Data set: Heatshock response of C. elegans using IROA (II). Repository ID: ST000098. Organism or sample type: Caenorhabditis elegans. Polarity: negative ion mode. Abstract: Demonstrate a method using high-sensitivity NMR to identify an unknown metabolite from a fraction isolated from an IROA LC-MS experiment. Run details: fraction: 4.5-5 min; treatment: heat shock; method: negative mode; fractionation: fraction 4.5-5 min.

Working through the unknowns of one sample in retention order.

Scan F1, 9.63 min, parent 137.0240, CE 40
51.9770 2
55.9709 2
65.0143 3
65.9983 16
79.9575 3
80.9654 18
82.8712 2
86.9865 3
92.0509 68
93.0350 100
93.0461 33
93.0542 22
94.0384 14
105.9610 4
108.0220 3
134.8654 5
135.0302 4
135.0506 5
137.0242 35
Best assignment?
C7H5O3-; most likely C7H6O3 as [M-H]-. No structure assigned. The spectrum may be mixed.

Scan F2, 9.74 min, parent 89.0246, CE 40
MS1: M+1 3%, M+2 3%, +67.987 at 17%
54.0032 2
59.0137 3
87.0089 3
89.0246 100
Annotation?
Best ion formula, uncertain: C3H5O3-.

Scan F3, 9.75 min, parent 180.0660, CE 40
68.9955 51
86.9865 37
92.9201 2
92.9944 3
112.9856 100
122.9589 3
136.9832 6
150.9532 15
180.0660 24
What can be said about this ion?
Best ion formula, uncertain: C9H10NO3-. The spectrum may be mixed.

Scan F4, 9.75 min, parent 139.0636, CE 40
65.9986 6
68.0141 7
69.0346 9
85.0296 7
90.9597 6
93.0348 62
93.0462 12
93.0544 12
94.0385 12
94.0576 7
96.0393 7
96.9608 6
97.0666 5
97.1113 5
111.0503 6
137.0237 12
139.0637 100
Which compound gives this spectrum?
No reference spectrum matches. Formula: undetermined. The spectrum may be mixed.

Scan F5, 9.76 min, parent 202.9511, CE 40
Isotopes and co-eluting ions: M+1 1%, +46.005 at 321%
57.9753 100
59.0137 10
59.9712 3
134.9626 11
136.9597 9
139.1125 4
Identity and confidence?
Reads as inorganic or metal-containing ion.

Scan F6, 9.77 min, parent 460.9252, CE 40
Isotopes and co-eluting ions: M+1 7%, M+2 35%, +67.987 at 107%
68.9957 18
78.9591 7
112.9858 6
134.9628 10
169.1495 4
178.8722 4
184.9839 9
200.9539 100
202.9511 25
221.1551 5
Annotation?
Reads as inorganic or metal-containing ion.

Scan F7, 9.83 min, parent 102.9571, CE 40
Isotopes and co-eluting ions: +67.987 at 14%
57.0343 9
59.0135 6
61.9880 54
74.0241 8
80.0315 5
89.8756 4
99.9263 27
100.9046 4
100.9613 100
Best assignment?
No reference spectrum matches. Formula: undetermined.

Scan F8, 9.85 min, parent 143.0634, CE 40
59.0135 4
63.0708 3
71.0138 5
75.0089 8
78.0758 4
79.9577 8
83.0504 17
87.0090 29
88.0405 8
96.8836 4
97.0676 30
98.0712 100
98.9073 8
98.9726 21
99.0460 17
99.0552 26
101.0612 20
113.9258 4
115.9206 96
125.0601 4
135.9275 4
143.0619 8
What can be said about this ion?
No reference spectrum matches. Formula: undetermined. The spectrum may be mixed.

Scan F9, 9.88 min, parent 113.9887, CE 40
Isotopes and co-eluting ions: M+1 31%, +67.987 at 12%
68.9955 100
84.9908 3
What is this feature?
[M-H]- of C2HF3O2, probably Trifluoroacetic acid, O=C(O)C(F)(F)F. Class: Carboxylic acids and derivatives. The selected precursor is its M+1 isotope peak.

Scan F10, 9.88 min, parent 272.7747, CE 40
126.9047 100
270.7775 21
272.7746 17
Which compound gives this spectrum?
Reads as inorganic or metal-containing ion.

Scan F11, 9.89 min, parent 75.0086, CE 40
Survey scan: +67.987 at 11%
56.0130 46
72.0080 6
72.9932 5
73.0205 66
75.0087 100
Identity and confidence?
Best ion formula, uncertain: C2H3O3-.

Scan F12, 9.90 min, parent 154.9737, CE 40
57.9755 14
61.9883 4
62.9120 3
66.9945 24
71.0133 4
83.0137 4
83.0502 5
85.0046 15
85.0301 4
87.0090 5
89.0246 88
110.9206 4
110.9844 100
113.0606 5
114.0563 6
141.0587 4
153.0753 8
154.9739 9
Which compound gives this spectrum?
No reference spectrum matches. Formula: undetermined. Precursor loses CO2 to 110.9844. The spectrum may be mixed.

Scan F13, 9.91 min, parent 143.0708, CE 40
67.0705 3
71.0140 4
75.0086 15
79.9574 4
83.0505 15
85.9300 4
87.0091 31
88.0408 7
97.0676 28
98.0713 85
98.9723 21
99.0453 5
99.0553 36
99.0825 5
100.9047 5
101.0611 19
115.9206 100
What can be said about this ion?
The ion is C7H11O3-. Much of the strong signal is not assigned to this ion. The spectrum may be mixed.

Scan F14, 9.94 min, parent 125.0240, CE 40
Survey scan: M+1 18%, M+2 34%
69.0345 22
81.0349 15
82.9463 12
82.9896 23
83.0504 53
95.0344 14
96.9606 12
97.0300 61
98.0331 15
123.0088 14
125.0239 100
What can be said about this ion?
C6H5O3-; most likely C6H6O3 as [M-H]-. No structure assigned.

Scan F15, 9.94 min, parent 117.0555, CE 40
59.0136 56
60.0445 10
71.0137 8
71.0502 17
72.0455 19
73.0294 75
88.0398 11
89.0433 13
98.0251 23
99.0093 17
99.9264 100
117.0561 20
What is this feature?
The ion is C5H9O3-. The spectrum may be mixed.

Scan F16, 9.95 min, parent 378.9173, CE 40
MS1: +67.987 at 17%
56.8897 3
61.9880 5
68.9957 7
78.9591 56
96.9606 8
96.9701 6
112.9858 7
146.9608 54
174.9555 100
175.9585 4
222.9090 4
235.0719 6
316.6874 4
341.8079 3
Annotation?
Reads as inorganic or metal-containing ion. This scan alone may not settle the call.

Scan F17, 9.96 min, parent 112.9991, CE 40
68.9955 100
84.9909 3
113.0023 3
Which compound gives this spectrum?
Best ion formula, uncertain: C3HN2O3-. This scan alone may not settle the call. Much of the strong signal is not assigned to this ion. The spectrum may be mixed.

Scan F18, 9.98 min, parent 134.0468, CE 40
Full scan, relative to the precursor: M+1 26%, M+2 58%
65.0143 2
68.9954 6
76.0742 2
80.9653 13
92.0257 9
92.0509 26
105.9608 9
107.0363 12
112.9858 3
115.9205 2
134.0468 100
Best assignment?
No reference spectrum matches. Formula: undetermined. Precursor loses HCN to 107.0363.

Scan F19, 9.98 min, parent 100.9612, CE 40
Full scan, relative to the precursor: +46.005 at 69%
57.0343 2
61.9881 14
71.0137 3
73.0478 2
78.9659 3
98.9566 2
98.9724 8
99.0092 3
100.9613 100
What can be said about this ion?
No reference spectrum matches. Formula: undetermined.

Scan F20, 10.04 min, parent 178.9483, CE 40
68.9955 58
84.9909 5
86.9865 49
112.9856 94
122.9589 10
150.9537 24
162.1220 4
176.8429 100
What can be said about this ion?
Reads as inorganic or metal-containing ion. The spectrum may be mixed.

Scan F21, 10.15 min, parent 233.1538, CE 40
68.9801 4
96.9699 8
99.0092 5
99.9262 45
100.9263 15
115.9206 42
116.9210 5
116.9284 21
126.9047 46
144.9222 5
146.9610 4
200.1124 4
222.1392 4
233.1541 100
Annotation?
Best ion formula, uncertain: C15H21O2-. Much of the strong signal is not assigned to this ion.

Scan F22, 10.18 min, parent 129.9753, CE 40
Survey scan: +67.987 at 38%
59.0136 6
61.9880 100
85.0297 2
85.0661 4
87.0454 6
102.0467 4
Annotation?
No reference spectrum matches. Formula: undetermined.
